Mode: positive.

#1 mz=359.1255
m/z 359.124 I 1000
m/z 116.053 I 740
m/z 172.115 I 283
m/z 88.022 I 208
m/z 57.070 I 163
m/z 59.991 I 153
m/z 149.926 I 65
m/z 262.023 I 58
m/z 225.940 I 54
Small ions: 57.070 C4H9+. Tentative formulas, best first: C19H23N2OS2+ (86% of fragment height). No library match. Retention time: 17.9 min.

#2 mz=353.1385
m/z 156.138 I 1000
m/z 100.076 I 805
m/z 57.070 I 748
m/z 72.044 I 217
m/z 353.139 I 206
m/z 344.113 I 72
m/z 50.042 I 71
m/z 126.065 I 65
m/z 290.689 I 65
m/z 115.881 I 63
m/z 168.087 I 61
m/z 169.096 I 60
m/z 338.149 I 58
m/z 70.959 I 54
Small ions: 156.138 C9H18NO+, 100.076 C5H10NO+, 72.044 C3H6NO+, 57.070 C4H9+. No confident formula. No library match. Retention time: 17.3 min.

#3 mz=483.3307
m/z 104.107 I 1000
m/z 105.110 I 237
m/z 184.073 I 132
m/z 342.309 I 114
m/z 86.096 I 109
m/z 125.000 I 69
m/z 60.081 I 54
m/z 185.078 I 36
Small ions: 104.107 C5H14NO+, 86.096 C5H12N+, 60.081 C3H10N+. Often a marker: 104.107 (choline); isomers are possible. No confident formula. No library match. Retention time: 17.9 min.

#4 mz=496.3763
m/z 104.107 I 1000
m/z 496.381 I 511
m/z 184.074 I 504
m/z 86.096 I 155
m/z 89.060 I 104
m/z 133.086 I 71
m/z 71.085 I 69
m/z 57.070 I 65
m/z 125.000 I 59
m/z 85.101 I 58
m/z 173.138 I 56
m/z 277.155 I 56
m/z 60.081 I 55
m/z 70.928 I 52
Tentative formulas, best first: C25H55NO6P+ (85% of fragment height). Top candidate: [M+H]+ of C25H54NO6P. Assuming C25H55NO6P+: main product ions: 184.074 C5H15NO4P+, 125.000 C2H6O4P+, 104.107 C5H14NO+, 86.096 C5H12N+, 85.101 C6H13+, 71.085 C5H11+, 60.081 C3H10N+, 57.070 C4H9+. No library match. Retention time: 19.4 min.

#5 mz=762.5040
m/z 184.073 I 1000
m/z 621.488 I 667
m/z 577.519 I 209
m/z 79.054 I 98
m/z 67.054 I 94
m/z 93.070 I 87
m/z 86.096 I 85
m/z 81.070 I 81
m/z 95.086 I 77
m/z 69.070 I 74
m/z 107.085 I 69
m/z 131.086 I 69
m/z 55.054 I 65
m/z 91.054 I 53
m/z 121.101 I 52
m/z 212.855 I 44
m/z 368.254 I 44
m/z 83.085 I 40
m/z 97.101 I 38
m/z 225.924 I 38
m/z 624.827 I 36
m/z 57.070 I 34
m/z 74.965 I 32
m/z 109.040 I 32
Tentative composition C43H73NO8P+. A better scan would help confirm this. Retention time: 21.6 min.
Peaks:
621.488 = C41H65O4+
577.519 = C37H69O4+
184.073 = C5H15NO4P+
131.086 = C10H11+
121.101 = C9H13+
107.085 = C8H11+
95.086 = C7H11+
93.070 = C7H9+
91.054 = C7H7+
86.096 = C5H12N+
83.085 = C6H11+
81.070 = C6H9+
79.054 = C6H7+
69.070 = C5H9+
67.054 = C5H7+
55.054 = C4H7+

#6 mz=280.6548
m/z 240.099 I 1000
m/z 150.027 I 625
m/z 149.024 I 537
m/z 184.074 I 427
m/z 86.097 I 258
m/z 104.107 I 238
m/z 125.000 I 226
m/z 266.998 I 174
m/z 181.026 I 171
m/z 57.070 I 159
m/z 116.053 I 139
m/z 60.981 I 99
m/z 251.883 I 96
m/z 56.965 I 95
Small ions: 57.070 C4H9+. No confident formula. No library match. Retention time: 17.3 min.

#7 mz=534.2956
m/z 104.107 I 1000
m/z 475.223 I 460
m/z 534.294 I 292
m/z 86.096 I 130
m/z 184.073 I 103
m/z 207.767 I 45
Probably LPC 16:0, C24H50NO7P, as [M+K]+. Retention time: 17.3 min.
Peaks:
534.294 = C24H50KNO7P+ (precursor)
475.223 = C21H41KO7P+ (C3H9N lost)
104.107 = C5H14NO+
86.096 = C5H12N+

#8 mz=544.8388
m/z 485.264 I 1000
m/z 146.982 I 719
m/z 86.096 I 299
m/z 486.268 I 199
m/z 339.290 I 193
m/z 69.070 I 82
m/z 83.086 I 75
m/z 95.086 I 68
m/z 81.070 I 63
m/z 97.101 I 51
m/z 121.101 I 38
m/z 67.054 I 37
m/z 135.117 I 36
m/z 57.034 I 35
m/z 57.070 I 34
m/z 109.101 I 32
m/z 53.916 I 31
Small ions: 97.101 C7H13+, 95.086 C7H11+, 86.096 C5H12N+, 83.086 C6H11+, 81.070 C6H9+, 69.070 C5H9+. Often a marker: 86.096 (leucine or isoleucine immonium); isomers are possible. No confident formula. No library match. Retention time: 17.3 min.

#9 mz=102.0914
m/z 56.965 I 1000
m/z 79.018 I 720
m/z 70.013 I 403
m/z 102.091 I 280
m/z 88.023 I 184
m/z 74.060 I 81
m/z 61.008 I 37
Tentative composition C5H12NO+. This spectrum alone may not be enough to confirm it. Some main peaks are unassigned, so the spectrum may be mixed. Retention time: 19.8 min.

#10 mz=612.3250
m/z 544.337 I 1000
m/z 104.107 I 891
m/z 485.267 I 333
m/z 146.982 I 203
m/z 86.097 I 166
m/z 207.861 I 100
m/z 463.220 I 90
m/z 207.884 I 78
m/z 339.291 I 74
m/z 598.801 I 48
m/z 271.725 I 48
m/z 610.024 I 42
Small ions: 104.107 C5H14NO+, 86.097 C5H12N+. Often a marker: 104.107 (choline), 86.097 (leucine or isoleucine immonium); isomers are possible. No confident formula. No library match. Retention time: 17.5 min.

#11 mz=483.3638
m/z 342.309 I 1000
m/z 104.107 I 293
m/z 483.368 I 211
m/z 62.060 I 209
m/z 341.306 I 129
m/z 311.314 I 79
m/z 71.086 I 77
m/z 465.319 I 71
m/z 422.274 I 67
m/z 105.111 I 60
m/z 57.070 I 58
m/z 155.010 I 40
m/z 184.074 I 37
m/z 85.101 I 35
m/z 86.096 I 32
Tentative composition C24H53NO6P+. What was isolated is the M+1 isotope of that ion. Retention time: 18.2 min.

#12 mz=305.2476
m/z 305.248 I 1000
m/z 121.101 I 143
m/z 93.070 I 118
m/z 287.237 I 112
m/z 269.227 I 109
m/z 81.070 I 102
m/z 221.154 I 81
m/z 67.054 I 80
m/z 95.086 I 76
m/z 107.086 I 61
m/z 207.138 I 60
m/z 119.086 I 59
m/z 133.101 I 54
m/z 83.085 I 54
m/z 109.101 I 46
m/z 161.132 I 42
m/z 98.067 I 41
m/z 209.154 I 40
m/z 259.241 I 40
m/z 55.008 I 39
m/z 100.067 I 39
Tentatively the lipid FA 20:4 (C20H32O2, [M+H]+). Retention time: 18.9 min.
Peaks:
305.248 = C20H33O2+ (precursor)
287.237 = C20H31O+ (H2O lost)
269.227 = C20H29+ (2 H2O lost)
259.241 = C19H31+ (CH2O2 lost)
221.154 = C14H21O2+ (C6H12 lost)
209.154 = C13H21O2+ (C7H12 lost)
207.138 = C13H19O2+ (C7H14 lost)
161.132 = C12H17+
133.101 = C10H13+
121.101 = C9H13+
119.086 = C9H11+
109.101 = C8H13+
107.086 = C8H11+
95.086 = C7H11+
93.070 = C7H9+
83.085 = C6H11+
81.070 = C6H9+
67.054 = C5H7+

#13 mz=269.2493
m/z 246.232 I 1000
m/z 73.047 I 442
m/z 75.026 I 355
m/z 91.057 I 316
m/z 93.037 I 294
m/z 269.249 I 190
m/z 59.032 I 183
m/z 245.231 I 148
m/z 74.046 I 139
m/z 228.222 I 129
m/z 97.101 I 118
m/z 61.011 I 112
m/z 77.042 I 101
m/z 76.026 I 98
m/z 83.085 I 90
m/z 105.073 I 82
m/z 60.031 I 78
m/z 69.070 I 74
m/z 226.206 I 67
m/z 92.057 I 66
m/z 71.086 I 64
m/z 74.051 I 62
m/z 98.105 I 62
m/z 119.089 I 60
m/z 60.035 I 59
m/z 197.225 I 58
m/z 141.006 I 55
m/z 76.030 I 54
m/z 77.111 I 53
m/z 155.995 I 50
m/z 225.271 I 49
Small ions: 97.101 C7H13+, 83.085 C6H11+, 71.086 C5H11+, 69.070 C5H9+. No confident formula. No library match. Retention time: 19.2 min.

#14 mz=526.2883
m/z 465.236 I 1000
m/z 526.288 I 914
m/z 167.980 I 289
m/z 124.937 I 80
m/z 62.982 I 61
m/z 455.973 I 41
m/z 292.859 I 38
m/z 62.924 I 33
Tentative formulas, best first: C24H50NO5P2S+ (69% of fragment height). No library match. Retention time: 18.2 min.

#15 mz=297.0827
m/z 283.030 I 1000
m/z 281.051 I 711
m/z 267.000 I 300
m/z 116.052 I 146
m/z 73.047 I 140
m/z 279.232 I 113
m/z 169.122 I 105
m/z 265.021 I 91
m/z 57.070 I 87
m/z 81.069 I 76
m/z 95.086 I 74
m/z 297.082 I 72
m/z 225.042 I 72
Likely iron adduct ion: FeC10H25O4S+. Retention time: 17.3 min.

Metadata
MS platform: Q Exactive HF
Preparation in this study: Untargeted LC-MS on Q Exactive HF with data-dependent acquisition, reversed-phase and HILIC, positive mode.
Study design: Study of how the MYC co-factor Host Cell Factor-1 contributes to MYC-driven gene expression in a B cell lymphoma model using loss and gain of function.
Method: reversed-phase LC, positive mode, DDA
Run type: pooled QC
Dataset: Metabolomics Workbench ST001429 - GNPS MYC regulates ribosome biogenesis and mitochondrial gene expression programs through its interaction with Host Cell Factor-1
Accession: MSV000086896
